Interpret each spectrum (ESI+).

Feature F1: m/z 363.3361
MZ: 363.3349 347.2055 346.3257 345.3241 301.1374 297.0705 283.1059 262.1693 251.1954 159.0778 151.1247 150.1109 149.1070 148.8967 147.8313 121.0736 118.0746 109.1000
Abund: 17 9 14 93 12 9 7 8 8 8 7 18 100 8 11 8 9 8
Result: Ion formula probably C23H43N2O+. (p = 0.58). tR 447 s.
Annotated peaks: 109.1000 C8H13+ | 149.1070 C9H13N2+ | 345.3241 C23H41N2+ (H2O lost) | 363.3349 C23H43N2O+ (precursor)

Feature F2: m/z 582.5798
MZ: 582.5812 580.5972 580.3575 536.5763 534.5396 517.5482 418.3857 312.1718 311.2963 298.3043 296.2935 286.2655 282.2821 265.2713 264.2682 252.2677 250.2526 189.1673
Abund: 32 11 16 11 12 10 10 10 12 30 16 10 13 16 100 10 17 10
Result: Composition C37H76NO3+; not identified further. This scan alone may not settle the call. (p = 0.90). tR 628 s.
Annotated peaks: 250.2526 C17H32N+ | 252.2677 C17H34N+ | 264.2682 C18H34N+ | 296.2935 C19H38NO+ | 536.5763 C36H74NO+ (CH2O2 lost) | 582.5812 C37H76NO3+ (precursor)

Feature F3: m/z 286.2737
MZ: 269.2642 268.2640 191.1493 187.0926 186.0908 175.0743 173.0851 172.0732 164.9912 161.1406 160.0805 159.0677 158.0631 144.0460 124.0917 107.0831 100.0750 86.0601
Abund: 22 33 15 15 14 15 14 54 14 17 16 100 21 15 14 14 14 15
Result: Ion formula probably C17H36NO2+. Much of the strong signal is not assigned to this ion. tR 369 s.

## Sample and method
Organism listed for the study: Pseudomonas aeruginosa group
Acquired on: maXis
Study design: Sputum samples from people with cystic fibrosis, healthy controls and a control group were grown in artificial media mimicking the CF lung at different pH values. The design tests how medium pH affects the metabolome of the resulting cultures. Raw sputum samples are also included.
Setting: pH 7.5
Health: cystic fibrosis
Material: sputum culture in artificial CF medium
Data set: WinCF pH Experiments
